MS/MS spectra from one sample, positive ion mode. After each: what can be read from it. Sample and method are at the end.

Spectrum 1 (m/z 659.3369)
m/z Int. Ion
132.048 42
171.089 49
243.091 98 C17H11N2+
258.093 56
276.105 44
355.115 59
373.126 66
384.216 57
390.155 68 C20H24NO7+
659.335 100 C27H47N8O11+ precursor
Result: Ion formula probably C27H47N8O11+. The call may need more than this one scan. (p = 0.77). RT = 82 s

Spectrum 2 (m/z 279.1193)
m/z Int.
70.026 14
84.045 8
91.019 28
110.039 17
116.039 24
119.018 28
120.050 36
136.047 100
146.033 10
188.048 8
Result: Fragments with one fitting formula: 84.045 C4H6NO+. RT = 36 s

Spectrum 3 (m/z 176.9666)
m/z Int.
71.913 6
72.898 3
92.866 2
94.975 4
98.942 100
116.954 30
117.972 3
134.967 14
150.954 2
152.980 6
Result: Likely inorganic or metal-containing ion. (p = 0.80). RT = 586 s

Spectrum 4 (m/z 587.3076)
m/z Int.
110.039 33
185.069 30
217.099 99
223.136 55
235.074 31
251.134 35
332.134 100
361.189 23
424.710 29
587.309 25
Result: Unknown. RT = 57 s

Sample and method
Source: Paenibacillus
Instrument: impact HD
Study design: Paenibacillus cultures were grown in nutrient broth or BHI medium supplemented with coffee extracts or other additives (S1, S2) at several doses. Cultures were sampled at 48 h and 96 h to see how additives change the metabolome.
This injection: time: 48 h; treatment: coffee extract; material: bacterial culture extract; medium: BHI
Study: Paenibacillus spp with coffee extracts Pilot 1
